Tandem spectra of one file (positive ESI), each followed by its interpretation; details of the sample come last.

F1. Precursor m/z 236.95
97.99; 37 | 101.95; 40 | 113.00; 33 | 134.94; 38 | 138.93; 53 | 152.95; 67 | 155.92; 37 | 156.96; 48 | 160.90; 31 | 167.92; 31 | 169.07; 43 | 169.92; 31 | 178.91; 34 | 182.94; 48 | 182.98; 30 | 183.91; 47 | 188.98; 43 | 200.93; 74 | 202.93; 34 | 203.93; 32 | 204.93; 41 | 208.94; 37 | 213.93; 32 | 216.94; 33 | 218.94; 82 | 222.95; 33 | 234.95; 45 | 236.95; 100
Reads as inorganic or metal-containing ion. Estimated probability 0.65. Retention 134 s.

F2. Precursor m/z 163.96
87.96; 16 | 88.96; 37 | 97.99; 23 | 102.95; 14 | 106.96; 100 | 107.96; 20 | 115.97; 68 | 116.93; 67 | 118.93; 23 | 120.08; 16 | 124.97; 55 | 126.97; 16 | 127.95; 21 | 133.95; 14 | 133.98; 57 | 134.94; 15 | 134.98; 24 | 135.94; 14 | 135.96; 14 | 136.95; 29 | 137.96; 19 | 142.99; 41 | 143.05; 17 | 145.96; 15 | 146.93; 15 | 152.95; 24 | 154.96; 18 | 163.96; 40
Reads as inorganic or metal-containing ion. Estimated probability 0.65. Retention 132 s.

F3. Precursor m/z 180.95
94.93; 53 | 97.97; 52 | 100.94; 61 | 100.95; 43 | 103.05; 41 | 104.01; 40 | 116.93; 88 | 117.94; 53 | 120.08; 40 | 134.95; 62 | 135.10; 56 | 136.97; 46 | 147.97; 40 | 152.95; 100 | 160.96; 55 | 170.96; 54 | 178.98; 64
Reads as inorganic or metal-containing ion. Estimated probability 0.65. Retention 125 s.

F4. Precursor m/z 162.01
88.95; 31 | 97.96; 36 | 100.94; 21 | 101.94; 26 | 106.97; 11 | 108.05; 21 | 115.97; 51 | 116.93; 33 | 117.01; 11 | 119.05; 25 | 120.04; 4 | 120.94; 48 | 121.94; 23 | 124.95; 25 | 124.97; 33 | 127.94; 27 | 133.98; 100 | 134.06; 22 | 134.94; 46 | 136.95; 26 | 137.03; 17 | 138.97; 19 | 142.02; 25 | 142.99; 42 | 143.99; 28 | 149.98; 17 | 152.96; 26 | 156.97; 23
Reads as inorganic or metal-containing ion. Estimated probability 0.65. Retention 123 s.

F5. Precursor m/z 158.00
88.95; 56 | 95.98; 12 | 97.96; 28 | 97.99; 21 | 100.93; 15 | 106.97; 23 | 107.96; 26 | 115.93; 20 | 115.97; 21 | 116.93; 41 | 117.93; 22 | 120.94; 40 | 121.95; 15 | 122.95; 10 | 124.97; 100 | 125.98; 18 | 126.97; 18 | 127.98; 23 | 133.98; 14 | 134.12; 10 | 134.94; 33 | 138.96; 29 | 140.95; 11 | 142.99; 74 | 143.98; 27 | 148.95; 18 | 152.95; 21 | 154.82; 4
Reads as inorganic or metal-containing ion. Estimated probability 0.65. Retention 127 s.

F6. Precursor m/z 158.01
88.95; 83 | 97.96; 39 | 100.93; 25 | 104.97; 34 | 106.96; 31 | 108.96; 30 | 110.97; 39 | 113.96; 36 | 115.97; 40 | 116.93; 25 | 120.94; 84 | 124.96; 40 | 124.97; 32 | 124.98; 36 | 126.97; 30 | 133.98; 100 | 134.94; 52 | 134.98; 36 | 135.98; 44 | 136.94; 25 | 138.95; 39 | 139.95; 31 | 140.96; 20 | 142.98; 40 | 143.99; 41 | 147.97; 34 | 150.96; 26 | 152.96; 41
Reads as inorganic or metal-containing ion. Estimated probability 0.65. Retention 139 s.

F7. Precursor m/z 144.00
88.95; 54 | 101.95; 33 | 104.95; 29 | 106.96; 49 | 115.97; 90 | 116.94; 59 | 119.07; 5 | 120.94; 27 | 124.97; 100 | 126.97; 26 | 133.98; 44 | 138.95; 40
Reads as inorganic or metal-containing ion. Estimated probability 0.80. Retention 131 s.

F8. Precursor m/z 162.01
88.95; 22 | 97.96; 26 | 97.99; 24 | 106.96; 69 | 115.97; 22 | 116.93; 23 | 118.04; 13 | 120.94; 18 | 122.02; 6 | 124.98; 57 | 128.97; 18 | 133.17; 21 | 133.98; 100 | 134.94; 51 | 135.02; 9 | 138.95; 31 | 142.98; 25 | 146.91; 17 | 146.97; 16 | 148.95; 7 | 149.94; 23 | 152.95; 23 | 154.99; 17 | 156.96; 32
Reads as inorganic or metal-containing ion. Estimated probability 0.80. Retention 125 s.

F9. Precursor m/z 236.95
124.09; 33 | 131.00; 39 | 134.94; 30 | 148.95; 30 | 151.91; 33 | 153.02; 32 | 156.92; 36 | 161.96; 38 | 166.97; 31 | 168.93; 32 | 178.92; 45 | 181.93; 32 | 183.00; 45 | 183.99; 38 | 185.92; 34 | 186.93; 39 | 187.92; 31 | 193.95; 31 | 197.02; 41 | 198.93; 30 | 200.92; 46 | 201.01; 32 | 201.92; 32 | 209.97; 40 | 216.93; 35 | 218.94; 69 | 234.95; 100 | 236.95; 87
Reads as inorganic or metal-containing ion. Estimated probability 0.65. Retention 129 s.

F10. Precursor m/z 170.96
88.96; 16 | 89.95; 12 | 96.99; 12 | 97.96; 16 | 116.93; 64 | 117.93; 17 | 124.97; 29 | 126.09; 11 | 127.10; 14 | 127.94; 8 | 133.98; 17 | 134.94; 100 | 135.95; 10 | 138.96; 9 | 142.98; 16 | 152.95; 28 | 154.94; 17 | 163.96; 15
Reads as inorganic or metal-containing ion. Estimated probability 0.80. Retention 126 s.

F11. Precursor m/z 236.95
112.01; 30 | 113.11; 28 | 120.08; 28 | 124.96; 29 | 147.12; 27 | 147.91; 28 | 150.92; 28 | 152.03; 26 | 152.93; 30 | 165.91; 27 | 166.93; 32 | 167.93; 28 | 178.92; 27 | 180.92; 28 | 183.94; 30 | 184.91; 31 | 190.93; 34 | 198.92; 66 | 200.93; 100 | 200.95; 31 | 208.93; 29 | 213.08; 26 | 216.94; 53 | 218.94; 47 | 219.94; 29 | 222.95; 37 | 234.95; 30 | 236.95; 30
Reads as inorganic or metal-containing ion. Estimated probability 0.65. Retention 136 s.

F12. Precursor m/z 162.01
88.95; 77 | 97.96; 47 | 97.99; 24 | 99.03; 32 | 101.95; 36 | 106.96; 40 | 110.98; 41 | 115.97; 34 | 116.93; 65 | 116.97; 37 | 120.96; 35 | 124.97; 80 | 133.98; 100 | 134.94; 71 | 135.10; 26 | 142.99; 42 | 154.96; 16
Reads as inorganic or metal-containing ion. Estimated probability 0.65. Retention 144 s.

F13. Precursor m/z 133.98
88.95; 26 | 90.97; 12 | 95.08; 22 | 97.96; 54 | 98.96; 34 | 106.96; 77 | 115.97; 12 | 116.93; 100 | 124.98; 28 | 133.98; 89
Reads as inorganic or metal-containing ion. Estimated probability 0.80. Retention 131 s.

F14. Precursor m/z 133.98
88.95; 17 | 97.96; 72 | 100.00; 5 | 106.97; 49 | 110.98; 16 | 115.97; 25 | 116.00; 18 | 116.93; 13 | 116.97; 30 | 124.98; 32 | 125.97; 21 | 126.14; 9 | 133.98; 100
Reads as inorganic or metal-containing ion. Estimated probability 0.80. Retention 128 s.

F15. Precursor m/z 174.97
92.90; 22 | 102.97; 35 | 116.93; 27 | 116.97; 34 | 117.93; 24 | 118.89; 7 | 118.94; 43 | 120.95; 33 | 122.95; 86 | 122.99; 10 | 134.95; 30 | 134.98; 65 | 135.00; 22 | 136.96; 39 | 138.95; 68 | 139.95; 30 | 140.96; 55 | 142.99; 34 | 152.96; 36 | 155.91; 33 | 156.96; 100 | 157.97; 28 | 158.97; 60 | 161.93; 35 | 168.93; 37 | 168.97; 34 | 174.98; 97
Reads as inorganic or metal-containing ion. Estimated probability 0.65. Retention 149 s.

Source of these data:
Source: Homo sapiens
Mass spectrometer: maXis
This injection: extract: ethyl acetate then methanol; method: Bruker maXis qTOF, positive mode, LC-MS/MS; clinical group: cystic fibrosis; material: sputum
Study: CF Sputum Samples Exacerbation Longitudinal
